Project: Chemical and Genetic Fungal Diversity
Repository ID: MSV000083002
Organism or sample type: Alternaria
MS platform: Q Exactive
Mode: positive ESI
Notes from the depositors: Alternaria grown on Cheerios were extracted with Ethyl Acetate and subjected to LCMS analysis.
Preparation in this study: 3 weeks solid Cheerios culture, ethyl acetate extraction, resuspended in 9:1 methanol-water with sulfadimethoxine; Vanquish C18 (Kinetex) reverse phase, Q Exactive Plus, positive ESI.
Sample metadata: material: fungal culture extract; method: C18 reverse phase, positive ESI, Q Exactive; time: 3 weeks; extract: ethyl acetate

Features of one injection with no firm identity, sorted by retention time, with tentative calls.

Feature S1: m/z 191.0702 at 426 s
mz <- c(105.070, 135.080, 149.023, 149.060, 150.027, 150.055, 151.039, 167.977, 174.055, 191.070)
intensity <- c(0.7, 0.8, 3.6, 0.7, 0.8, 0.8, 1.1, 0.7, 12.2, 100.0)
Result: Probably not a sample metabolite as such: calcium adduct ion, CaC5H15N2O3+. Estimated probability 0.74.

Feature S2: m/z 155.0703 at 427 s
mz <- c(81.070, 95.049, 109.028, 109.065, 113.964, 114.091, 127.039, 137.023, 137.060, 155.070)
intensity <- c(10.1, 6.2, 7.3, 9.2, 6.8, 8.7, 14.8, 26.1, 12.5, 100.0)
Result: Likely formula C8H10O3 ([M+H]+, ion C8H11O3+). Estimated probability 0.73.
Fragment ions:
81.070 = C6H9+ loss of C2H2O3
95.049 = C6H7O+ loss of C2H4O2
109.028 = C6H5O2+ loss of C2H6O
109.065 = C7H9O+ loss of CH2O2
127.039 = C6H7O3+ loss of C2H4
137.060 = C8H9O2+ loss of H2O
155.070 = C8H11O3+ (precursor)

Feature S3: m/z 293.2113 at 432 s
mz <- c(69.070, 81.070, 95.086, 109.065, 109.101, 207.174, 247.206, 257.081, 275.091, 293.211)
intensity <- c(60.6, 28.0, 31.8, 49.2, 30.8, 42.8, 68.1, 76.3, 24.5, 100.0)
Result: The ion is C18H29O3+. Estimated probability 1.00.
Fragment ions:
69.070 = C5H9+
81.070 = C6H9+
95.086 = C7H11+ loss of C11H18O3
109.065 = C7H9O+ loss of C11H20O2
109.101 = C8H13+ loss of C10H16O3
207.174 = C14H23O+ loss of C4H6O2
247.206 = C17H27O+ loss of CH2O2
293.211 = C18H29O3+ (precursor)

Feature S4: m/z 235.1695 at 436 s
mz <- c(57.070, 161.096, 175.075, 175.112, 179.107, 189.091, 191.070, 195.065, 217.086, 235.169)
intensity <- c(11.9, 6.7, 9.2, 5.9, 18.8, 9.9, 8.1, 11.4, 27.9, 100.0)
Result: Likely formula C15H22O2 ([M+H]+, ion C15H23O2+).

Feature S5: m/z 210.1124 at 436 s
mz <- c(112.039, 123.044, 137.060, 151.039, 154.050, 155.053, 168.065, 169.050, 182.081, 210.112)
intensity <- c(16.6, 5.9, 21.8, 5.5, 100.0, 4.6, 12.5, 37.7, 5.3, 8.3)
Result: Likely formula C11H15NO3 ([M+H]+, ion C11H16NO3+). Estimated probability 0.80.
Fragment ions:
112.039 = C5H6NO2+ loss of C6H10O
123.044 = C7H7O2+ loss of C4H9NO
137.060 = C8H9O2+ loss of C3H7NO
151.039 = C8H7O3+ loss of C3H9N
154.050 = C7H8NO3+ loss of C4H8
168.065 = C8H10NO3+ loss of C3H6
182.081 = C9H12NO3+ loss of C2H4
210.112 = C11H16NO3+ (precursor)

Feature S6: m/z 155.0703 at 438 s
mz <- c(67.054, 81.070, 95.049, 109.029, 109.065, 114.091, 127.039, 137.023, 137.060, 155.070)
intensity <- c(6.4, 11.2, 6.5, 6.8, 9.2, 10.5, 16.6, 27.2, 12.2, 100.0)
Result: Likely formula C8H10O3 ([M+H]+, ion C8H11O3+). Estimated probability 0.73.
Fragment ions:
67.054 = C5H7+ loss of C3H4O3
81.070 = C6H9+ loss of C2H2O3
95.049 = C6H7O+ loss of C2H4O2
109.029 = C6H5O2+ loss of C2H6O
109.065 = C7H9O+ loss of CH2O2
127.039 = C6H7O3+ loss of C2H4
137.060 = C8H9O2+ loss of H2O
155.070 = C8H11O3+ (precursor)

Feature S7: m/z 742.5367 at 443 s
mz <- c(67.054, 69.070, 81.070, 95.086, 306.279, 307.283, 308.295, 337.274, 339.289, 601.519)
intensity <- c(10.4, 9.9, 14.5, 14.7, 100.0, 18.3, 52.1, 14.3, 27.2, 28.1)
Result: Tentatively LNAPE 18:1/N-18:2, CCCCCC=CCC=CCCCCCCCC(=O)NCCOP(=O)(O)OCC(O)COC(=O)CCCCCCCC=CCCCCCCCC or a related isomer (C41H76NO8P, [M+H]+). Estimated probability 0.56.
Candidates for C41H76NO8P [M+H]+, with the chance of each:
LNAPE 18:1/N-18:2, CCCCCC=CCC=CCCCCCCCC(=O)NCCOP(=O)(O)OCC(O)COC(=O)CCCCCCCC=CCCCCCCCC, p=56%
something else, p=44%
Fragment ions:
67.054 = C5H7+
69.070 = C5H9+
81.070 = C6H9+
95.086 = C7H11+
306.279 = C20H36NO+
308.295 = C20H38NO+
337.274 = C21H37O3+
339.289 = C21H39O3+
601.519 = C39H69O4+ loss of C2H8NO4P

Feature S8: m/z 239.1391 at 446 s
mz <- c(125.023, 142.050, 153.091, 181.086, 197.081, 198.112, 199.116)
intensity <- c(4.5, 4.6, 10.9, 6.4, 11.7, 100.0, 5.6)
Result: Ion formula probably C12H19N2O3+. Estimated probability 0.87.
Fragment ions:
125.023 = C6H5O3+ loss of C6H14N2
142.050 = C6H8NO3+ loss of C6H11N
153.091 = C9H13O2+ loss of C3H6N2O
181.086 = C10H13O3+ loss of C2H6N2
198.112 = C10H16NO3+ loss of C2H3N

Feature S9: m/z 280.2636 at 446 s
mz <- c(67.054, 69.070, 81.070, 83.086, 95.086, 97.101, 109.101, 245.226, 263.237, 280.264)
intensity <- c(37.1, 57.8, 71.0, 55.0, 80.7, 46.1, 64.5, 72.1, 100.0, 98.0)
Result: A weak lead: FA 18:2 amide, C18H33NO, [M+H]+. Estimated probability 0.66.
Fragment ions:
67.054 = C5H7+
69.070 = C5H9+
81.070 = C6H9+ loss of C12H25NO
83.086 = C6H11+ loss of C12H23NO
95.086 = C7H11+ loss of C11H23NO
97.101 = C7H13+ loss of C11H21NO
109.101 = C8H13+ loss of C10H21NO
245.226 = C18H29+ loss of H2O + NH3
263.237 = C18H31O+ loss of NH3
280.264 = C18H34NO+ (precursor)

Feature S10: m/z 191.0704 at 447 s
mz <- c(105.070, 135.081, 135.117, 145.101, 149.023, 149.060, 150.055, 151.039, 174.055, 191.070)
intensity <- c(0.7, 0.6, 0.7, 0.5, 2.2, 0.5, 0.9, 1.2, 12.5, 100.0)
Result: Probably not a sample metabolite as such: calcium adduct ion, CaC5H15N2O3+. This scan alone may not settle the call. Estimated probability 0.73.

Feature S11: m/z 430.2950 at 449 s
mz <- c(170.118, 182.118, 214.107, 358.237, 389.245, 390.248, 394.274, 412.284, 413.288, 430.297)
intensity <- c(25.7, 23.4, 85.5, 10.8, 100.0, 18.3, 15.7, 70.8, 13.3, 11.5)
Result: Likely formula C26H39NO4 ([M+H]+, ion C26H40NO4+). Estimated probability 0.99.
Candidates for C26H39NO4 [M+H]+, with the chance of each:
CCC(C)c1c(O)c(C(=O)C2C3C(C)CC(C)CC3C=CC2C2(C)OC2C)c(O)n1C, p=17%
C=C(C(C)O)C1C=CC2CC(C)CC(C)C2C1C(O)=C1C(=O)C(C(C)CC)N(C)C1=O, p=6%
something else, p=77%
Fragment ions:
170.118 = C9H16NO2+
182.118 = C10H16NO2+
214.107 = C10H16NO4+
358.237 = C22H32NO3+ loss of C4H8O
394.274 = C26H36NO2+ loss of 2 H2O
412.284 = C26H38NO3+ loss of H2O
430.297 = C26H40NO4+ (precursor)

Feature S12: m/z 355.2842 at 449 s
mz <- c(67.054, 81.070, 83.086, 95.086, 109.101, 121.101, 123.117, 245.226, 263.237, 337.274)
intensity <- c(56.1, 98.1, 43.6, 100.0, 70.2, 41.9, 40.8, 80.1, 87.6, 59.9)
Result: Likely formula C21H38O4 ([M+H]+, ion C21H39O4+). Estimated probability 0.97.
Fragment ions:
67.054 = C5H7+
81.070 = C6H9+
83.086 = C6H11+
95.086 = C7H11+
109.101 = C8H13+
121.101 = C9H13+
123.117 = C9H15+
245.226 = C18H29+ loss of C3H10O4
263.237 = C18H31O+ loss of C3H8O3
337.274 = C21H37O3+ loss of H2O

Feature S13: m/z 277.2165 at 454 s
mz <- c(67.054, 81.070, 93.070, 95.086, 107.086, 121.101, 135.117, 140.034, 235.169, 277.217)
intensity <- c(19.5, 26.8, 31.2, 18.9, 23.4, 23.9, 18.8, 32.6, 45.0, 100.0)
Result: The ion is C18H29O2+. This scan alone may not settle the call. Estimated probability 0.98.
Fragment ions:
67.054 = C5H7+
81.070 = C6H9+ loss of C12H20O2
93.070 = C7H9+ loss of C11H20O2
95.086 = C7H11+ loss of C11H18O2
107.086 = C8H11+ loss of C10H18O2
121.101 = C9H13+ loss of C9H16O2
135.117 = C10H15+ loss of C8H14O2
235.169 = C15H23O2+ loss of C3H6
277.217 = C18H29O2+ (precursor)

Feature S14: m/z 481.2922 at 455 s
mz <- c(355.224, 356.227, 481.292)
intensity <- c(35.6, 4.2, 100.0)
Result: Likely formula C28H42O5 ([M+Na]+, ion C28H42NaO5+). Estimated probability 0.84.
Candidates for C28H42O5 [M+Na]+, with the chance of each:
Chaxine B, CC(C)C(C)C=CC(C)C1CCC2C(=CC(=O)OC3(C)CCC(O)CC3=O)C(=O)CCC21C, p=30%
CC(C)C(C)C=CC(C)C1CCC2C(=CC(=O)OC3CCC(C)(O)C(=O)C3)C(=O)CCC21C, p=5%
something else, p=65%
Fragment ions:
355.224 = C21H32NaO3+ loss of C7H10O2
481.292 = C28H42NaO5+ (precursor)

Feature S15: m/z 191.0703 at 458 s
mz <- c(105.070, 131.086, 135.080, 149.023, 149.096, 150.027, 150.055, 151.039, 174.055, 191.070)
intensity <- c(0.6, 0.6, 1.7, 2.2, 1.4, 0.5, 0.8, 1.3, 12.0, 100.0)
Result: Probably not a sample metabolite as such: calcium adduct ion, CaC5H15N2O3+. Estimated probability 0.74.

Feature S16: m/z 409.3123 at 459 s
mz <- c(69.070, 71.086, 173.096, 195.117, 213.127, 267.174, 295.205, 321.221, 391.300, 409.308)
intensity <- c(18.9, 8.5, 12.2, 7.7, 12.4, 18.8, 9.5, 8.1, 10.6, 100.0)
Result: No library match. No confident formula. Small ions: 71.086 C5H11+, 69.070 C5H9+.

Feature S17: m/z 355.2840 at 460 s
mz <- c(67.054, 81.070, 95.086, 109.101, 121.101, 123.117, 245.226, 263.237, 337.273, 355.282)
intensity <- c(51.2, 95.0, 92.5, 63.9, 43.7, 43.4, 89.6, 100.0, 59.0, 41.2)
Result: Likely formula C21H38O4 ([M+H]+, ion C21H39O4+). Estimated probability 0.97.
Fragment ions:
67.054 = C5H7+
81.070 = C6H9+
95.086 = C7H11+
109.101 = C8H13+
121.101 = C9H13+
123.117 = C9H15+
245.226 = C18H29+ loss of C3H10O4
263.237 = C18H31O+ loss of C3H8O3
337.273 = C21H37O3+ loss of H2O
355.282 = C21H39O4+ (precursor)

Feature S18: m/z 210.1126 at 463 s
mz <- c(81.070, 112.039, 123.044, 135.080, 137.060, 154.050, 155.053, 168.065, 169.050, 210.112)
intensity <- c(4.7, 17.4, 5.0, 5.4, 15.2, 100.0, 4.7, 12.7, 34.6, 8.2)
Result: Likely formula C11H15NO3 ([M+H]+, ion C11H16NO3+). Estimated probability 0.80.
Fragment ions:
81.070 = C6H9+ loss of C5H7NO3
112.039 = C5H6NO2+ loss of C6H10O
123.044 = C7H7O2+ loss of C4H9NO
135.080 = C9H11O+ loss of C2H5NO2
137.060 = C8H9O2+ loss of C3H7NO
154.050 = C7H8NO3+ loss of C4H8
168.065 = C8H10NO3+ loss of C3H6
210.112 = C11H16NO3+ (precursor)

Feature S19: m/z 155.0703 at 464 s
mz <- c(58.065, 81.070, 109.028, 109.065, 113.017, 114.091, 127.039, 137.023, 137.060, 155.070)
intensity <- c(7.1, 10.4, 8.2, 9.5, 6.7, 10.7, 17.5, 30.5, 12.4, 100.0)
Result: Likely formula C8H10O3 ([M+H]+, ion C8H11O3+).

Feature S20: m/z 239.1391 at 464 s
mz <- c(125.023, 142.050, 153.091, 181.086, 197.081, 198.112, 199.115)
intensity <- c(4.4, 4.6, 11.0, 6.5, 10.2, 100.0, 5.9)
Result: Ion formula probably C12H19N2O3+. Estimated probability 0.87.
Fragment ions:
125.023 = C6H5O3+ loss of C6H14N2
142.050 = C6H8NO3+ loss of C6H11N
153.091 = C9H13O2+ loss of C3H6N2O
181.086 = C10H13O3+ loss of C2H6N2
198.112 = C10H16NO3+ loss of C2H3N

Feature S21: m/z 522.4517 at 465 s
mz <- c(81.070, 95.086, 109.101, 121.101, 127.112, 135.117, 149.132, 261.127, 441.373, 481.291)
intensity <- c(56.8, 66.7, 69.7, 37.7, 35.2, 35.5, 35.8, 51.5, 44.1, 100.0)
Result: Ion formula probably C32H60NO4+. This scan alone may not settle the call. Estimated probability 0.84.
Fragment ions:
81.070 = C6H9+
95.086 = C7H11+
109.101 = C8H13+
121.101 = C9H13+
127.112 = C8H15O+
135.117 = C10H15+
149.132 = C11H17+
441.373 = C30H49O2+ loss of C2H11NO2

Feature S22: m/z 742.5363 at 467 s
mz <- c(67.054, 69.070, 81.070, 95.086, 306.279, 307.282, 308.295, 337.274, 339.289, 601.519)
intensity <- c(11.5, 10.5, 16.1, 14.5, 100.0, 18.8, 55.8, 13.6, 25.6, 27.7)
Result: Tentatively LNAPE 18:1/N-18:2, CCCCCC=CCC=CCCCCCCCC(=O)NCCOP(=O)(O)OCC(O)COC(=O)CCCCCCCC=CCCCCCCCC or a related isomer (C41H76NO8P, [M+H]+). Estimated probability 0.56.
Candidates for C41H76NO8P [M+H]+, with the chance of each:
LNAPE 18:1/N-18:2, CCCCCC=CCC=CCCCCCCCC(=O)NCCOP(=O)(O)OCC(O)COC(=O)CCCCCCCC=CCCCCCCCC, p=56%
something else, p=44%
Fragment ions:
67.054 = C5H7+
69.070 = C5H9+
81.070 = C6H9+
95.086 = C7H11+
306.279 = C20H36NO+
308.295 = C20H38NO+
337.274 = C21H37O3+
339.289 = C21H39O3+
601.519 = C39H69O4+ loss of C2H8NO4P

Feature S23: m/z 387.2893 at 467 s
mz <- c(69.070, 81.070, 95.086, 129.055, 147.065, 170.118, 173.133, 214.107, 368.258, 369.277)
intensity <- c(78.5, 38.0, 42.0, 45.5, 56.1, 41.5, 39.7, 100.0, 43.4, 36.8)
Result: The ion is C25H39O3+. Estimated probability 0.94.
Fragment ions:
69.070 = C5H9+
81.070 = C6H9+
95.086 = C7H11+
129.055 = C6H9O3+
173.133 = C13H17+

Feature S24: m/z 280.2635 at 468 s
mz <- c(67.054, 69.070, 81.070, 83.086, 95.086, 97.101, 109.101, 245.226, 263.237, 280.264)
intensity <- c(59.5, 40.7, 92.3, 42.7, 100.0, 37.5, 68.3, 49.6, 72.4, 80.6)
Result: A weak lead: FA 18:2 amide, C18H33NO, [M+H]+. Estimated probability 0.66.
Fragment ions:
67.054 = C5H7+
69.070 = C5H9+
81.070 = C6H9+ loss of C12H25NO
83.086 = C6H11+ loss of C12H23NO
95.086 = C7H11+ loss of C11H23NO
97.101 = C7H13+ loss of C11H21NO
109.101 = C8H13+ loss of C10H21NO
245.226 = C18H29+ loss of H2O + NH3
263.237 = C18H31O+ loss of NH3
280.264 = C18H34NO+ (precursor)

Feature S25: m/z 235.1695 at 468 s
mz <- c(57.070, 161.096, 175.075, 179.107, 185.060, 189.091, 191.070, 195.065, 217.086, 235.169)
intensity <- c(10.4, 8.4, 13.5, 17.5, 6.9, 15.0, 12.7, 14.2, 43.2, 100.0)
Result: Likely formula C15H22O2 ([M+H]+, ion C15H23O2+).

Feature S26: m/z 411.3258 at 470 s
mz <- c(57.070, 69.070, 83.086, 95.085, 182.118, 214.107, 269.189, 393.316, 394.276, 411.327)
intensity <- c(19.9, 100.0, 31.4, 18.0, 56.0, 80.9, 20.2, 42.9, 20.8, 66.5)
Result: The ion is C28H43O2+. This scan alone may not settle the call. Estimated probability 0.92.
Fragment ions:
57.070 = C4H9+
69.070 = C5H9+
83.086 = C6H11+
95.085 = C7H11+
269.189 = C19H25O+ loss of C9H18O
393.316 = C28H41O+ loss of H2O
411.327 = C28H43O2+ (precursor)

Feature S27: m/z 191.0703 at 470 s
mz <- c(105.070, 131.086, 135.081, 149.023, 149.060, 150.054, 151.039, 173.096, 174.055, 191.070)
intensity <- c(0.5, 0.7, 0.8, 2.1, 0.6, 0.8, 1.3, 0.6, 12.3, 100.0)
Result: The ion is C11H11O3+. Possibly formed in the source.

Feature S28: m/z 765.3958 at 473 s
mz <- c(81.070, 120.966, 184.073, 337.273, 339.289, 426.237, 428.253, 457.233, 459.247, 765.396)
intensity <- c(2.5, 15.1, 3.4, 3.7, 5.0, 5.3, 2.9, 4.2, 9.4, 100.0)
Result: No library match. No confident formula. Small ions: 81.070 C6H9+.

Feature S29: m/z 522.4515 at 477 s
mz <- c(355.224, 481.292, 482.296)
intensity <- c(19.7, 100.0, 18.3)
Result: Ion formula probably C32H60NO4+. This scan alone may not settle the call. Some main peaks are unassigned, so the spectrum may be mixed.

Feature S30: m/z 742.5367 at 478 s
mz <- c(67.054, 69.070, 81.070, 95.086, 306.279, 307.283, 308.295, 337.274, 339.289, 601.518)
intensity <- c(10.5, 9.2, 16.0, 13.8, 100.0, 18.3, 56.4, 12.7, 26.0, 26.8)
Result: Tentatively LNAPE 18:1/N-18:2, CCCCCC=CCC=CCCCCCCCC(=O)NCCOP(=O)(O)OCC(O)COC(=O)CCCCCCCC=CCCCCCCCC or a related isomer (C41H76NO8P, [M+H]+). Estimated probability 0.56.
Candidates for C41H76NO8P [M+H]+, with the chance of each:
LNAPE 18:1/N-18:2, CCCCCC=CCC=CCCCCCCCC(=O)NCCOP(=O)(O)OCC(O)COC(=O)CCCCCCCC=CCCCCCCCC, p=56%
something else, p=44%
Fragment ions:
67.054 = C5H7+
69.070 = C5H9+
81.070 = C6H9+
95.086 = C7H11+
306.279 = C20H36NO+
308.295 = C20H38NO+
337.274 = C21H37O3+
339.289 = C21H39O3+
601.518 = C39H69O4+ loss of C2H8NO4P
